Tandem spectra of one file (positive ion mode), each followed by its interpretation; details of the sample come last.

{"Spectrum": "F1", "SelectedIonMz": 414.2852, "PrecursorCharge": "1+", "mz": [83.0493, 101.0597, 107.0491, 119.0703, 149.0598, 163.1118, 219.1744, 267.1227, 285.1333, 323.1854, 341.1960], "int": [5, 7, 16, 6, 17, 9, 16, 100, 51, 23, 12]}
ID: Ion formula C22H40NO6+; adduct and structure open. Some main peaks are unassigned, so the spectrum may be mixed. RT = 9.4 min

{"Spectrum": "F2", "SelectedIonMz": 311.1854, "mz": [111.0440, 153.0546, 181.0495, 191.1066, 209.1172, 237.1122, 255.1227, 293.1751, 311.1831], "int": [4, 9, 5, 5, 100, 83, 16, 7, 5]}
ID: C17H27O5+; most likely C17H26O5 as [M+H]+. No structure assigned. RT = 9.4 min.
Peaks:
- m/z 111.0440 C6H7O2+
- m/z 153.0546 C8H9O3+
- m/z 181.0495 C9H9O4+
- m/z 191.1066 C12H15O2+
- m/z 209.1172 C12H17O3+
- m/z 237.1122 C13H17O4+ loss of C4H10O
- m/z 255.1227 C13H19O5+ loss of C4H8
- m/z 293.1751 C17H25O4+ loss of H2O
- m/z 311.1831 C17H27O5+ precursor

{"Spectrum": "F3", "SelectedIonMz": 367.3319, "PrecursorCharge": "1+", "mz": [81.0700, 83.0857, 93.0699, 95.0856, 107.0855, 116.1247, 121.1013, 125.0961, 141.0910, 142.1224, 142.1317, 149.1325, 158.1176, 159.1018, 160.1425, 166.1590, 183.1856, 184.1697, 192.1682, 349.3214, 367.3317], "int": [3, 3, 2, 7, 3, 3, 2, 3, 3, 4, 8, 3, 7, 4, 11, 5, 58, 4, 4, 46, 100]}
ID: Best ion formula, uncertain: C22H43N2O2+. RT = 9.5 min.
Peaks:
- m/z 81.0700 C6H9+
- m/z 83.0857 C6H11+
- m/z 93.0699 C7H9+
- m/z 95.0856 C7H11+
- m/z 107.0855 C8H11+
- m/z 121.1013 C9H13+
- m/z 125.0961 C8H13O+
- m/z 141.0910 C8H13O2+
- m/z 142.1224 C8H16NO+
- m/z 149.1325 C11H17+
- m/z 158.1176 C8H16NO2+
- m/z 166.1590 C11H20N+
- m/z 183.1856 C11H23N2+
- m/z 184.1697 C11H22NO+
- m/z 349.3214 C22H41N2O+ loss of H2O
- m/z 367.3317 C22H43N2O2+ precursor

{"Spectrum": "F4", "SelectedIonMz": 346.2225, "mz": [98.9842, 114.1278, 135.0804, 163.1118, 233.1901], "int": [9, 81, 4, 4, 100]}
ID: Best ion formula, uncertain: C17H32NO6+. This scan alone may not settle the call. RT = 9.5 min.
Peaks:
- m/z 114.1278 C7H16N+
- m/z 135.0804 C9H11O+
- m/z 163.1118 C11H15O+
- m/z 233.1901 C16H25O+

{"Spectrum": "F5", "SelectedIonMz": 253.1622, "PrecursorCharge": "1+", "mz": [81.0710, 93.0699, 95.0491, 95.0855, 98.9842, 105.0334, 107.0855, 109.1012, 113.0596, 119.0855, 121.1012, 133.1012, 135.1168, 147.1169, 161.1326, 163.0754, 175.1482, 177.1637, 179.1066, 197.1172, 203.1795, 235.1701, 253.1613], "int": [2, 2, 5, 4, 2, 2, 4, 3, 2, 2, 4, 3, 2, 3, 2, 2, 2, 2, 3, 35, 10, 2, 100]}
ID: Small ions: 161.1326 C12H17+, 147.1169 C11H15+, 135.1168 C10H15+, 133.1012 C10H13+, 121.1012 C9H13+, 119.0855 C9H11+, 109.1012 C8H13+, 107.0855 C8H11+, 95.0855 C7H11+, 95.0491 C6H7O+, 93.0699 C7H9+. RT = 9.6 min

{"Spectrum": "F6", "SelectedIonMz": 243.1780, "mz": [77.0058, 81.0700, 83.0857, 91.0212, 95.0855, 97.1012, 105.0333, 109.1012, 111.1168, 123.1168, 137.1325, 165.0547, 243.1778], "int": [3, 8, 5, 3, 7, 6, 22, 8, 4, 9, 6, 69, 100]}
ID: Best ion formula, uncertain: C14H27OS+. This scan alone may not settle the call. RT = 9.6 min

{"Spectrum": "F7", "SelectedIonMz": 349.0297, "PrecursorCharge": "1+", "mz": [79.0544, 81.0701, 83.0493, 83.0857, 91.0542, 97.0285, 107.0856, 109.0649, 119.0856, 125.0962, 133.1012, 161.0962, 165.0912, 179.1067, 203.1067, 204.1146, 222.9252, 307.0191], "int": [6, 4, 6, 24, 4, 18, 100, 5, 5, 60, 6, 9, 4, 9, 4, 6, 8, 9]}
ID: Ranked ion formulas (unconfirmed): C14H14BrN4O2+ (88% of fragment height). Small ions: 133.1012 C10H13+, 125.0962 C8H13O+, 119.0856 C9H11+, 107.0856 C8H11+, 97.0285 C5H5O2+, 83.0857 C6H11+, 83.0493 C5H7O+, 79.0544 C6H7+. RT = 9.6 min

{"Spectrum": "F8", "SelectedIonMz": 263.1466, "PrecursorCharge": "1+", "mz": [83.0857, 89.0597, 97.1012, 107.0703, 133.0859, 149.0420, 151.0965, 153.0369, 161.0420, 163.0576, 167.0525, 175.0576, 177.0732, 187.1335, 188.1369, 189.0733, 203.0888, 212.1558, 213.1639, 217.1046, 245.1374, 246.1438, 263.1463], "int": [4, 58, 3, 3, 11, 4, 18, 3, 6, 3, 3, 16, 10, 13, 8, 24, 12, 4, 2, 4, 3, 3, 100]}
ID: Best ion formula, uncertain: C16H23OS+. This scan alone may not settle the call. RT = 9.6 min

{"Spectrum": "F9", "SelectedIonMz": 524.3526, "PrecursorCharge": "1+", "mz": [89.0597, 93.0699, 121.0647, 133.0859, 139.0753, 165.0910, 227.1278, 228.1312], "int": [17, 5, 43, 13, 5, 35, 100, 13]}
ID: Small ions: 133.0859 C6H13O3+, 121.0647 C8H9O+, 89.0597 C4H9O2+. RT = 9.7 min

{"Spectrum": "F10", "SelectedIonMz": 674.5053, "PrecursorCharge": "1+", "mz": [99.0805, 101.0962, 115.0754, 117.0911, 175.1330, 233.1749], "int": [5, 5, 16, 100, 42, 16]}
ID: [M+NH4]+ of C33H68O12, probably PPG (11), CC(O)COC(C)COC(C)COC(C)COC(C)COC(C)COC(C)COC(C)COC(C)COC(C)COC(C)CO. RT = 9.7 min.
Peaks:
- m/z 99.0805 C6H11O+
- m/z 101.0962 C6H13O+
- m/z 115.0754 C6H11O2+
- m/z 117.0911 C6H13O2+
- m/z 175.1330 C9H19O3+
- m/z 233.1749 C12H25O4+
Possible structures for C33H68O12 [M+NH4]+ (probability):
- PPG (11), CC(O)COC(C)COC(C)COC(C)COC(C)COC(C)COC(C)COC(C)COC(C)COC(C)COC(C)CO: 71%
- other: 29%

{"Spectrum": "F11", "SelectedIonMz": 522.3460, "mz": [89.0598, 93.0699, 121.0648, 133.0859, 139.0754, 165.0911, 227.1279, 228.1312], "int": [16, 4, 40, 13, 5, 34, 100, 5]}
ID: Small ions: 133.0859 C6H13O3+, 121.0648 C8H9O+, 89.0598 C4H9O2+. RT = 9.7 min

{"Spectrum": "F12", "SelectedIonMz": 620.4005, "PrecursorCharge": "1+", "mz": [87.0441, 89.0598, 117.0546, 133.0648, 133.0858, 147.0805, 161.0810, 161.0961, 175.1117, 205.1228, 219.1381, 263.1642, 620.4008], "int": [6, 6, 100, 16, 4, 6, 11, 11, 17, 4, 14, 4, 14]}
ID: Ranked ion formulas (unconfirmed): C31H58NO11+ (94% of fragment height). The first would be C31H54O11 as [M+NH4]+. If C31H58NO11+: peaks explained: 263.1642 C16H23O3+, 219.1381 C14H19O2+, 205.1228 C13H17O2+, 175.1117 C12H15O+, 161.0961 C11H13O+, 161.0810 C7H13O4+, 147.0805 C10H11O+, 133.0858 C6H13O3+, 133.0648 C9H9O+, 117.0546 C5H9O3+, 89.0598 C4H9O2+, 87.0441 C4H7O2+. RT = 9.7 min

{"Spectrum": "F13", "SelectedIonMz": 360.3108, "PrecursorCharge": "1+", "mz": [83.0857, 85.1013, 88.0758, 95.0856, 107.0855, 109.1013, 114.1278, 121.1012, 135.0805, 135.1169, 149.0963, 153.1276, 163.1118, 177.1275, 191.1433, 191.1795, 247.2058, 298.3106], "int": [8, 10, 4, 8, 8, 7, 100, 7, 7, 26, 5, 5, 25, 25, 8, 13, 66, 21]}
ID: Best ion formula, uncertain: C20H42NO4+. This scan alone may not settle the call. RT = 9.7 min.
Peaks:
- m/z 83.0857 C6H11+
- m/z 85.1013 C6H13+
- m/z 95.0856 C7H11+
- m/z 107.0855 C8H11+
- m/z 109.1013 C8H13+
- m/z 121.1012 C9H13+
- m/z 135.0805 C9H11O+
- m/z 135.1169 C10H15+
- m/z 149.0963 C10H13O+
- m/z 153.1276 C10H17O+
- m/z 163.1118 C11H15O+
- m/z 177.1275 C12H17O+
- m/z 191.1433 C13H19O+
- m/z 191.1795 C14H23+
- m/z 247.2058 C17H27O+
- m/z 298.3106 C19H40NO+ loss of CH2O3

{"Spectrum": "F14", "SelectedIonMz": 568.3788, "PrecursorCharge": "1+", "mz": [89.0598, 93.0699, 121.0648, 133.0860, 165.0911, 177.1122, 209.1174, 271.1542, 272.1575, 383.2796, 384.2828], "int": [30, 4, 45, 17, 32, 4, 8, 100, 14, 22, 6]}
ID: Small ions: 133.0860 C6H13O3+, 121.0648 C8H9O+, 89.0598 C4H9O2+. RT = 9.8 min

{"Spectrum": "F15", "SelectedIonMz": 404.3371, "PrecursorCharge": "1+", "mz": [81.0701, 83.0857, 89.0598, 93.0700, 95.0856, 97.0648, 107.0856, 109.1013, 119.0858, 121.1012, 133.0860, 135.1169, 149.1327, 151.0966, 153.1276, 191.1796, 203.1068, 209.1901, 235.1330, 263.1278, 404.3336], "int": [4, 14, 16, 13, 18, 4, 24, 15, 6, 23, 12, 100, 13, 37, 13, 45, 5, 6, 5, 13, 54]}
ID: Ranked ion formulas (unconfirmed): C22H46NO5+ (93% of fragment height). If C22H46NO5+: main product ions: 209.1901 C14H25O+, 191.1796 C14H23+, 153.1276 C10H17O+, 151.0966 C6H15O4+, 149.1327 C11H17+, 135.1169 C10H15+, 121.1012 C9H13+, 119.0858 C9H11+, 109.1013 C8H13+, 107.0856 C8H11+, 97.0648 C6H9O+, 95.0856 C7H11+, 93.0700 C7H9+, 83.0857 C6H11+, 81.0701 C6H9+. RT = 9.8 min

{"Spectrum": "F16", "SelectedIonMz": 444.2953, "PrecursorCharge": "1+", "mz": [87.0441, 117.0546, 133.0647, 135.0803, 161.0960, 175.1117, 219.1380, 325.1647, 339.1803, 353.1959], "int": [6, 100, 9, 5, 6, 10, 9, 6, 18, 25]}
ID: C23H42NO7+; most likely C23H38O7 as [M+NH4]+. No structure assigned. This scan alone may not settle the call. RT = 9.8 min.
Peaks:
- m/z 87.0441 C4H7O2+
- m/z 117.0546 C5H9O3+
- m/z 133.0647 C9H9O+
- m/z 135.0803 C9H11O+
- m/z 161.0960 C11H13O+
- m/z 175.1117 C12H15O+
- m/z 219.1380 C14H19O2+

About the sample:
Source given for the study: environmental samples
Instrument: Q Exactive
Study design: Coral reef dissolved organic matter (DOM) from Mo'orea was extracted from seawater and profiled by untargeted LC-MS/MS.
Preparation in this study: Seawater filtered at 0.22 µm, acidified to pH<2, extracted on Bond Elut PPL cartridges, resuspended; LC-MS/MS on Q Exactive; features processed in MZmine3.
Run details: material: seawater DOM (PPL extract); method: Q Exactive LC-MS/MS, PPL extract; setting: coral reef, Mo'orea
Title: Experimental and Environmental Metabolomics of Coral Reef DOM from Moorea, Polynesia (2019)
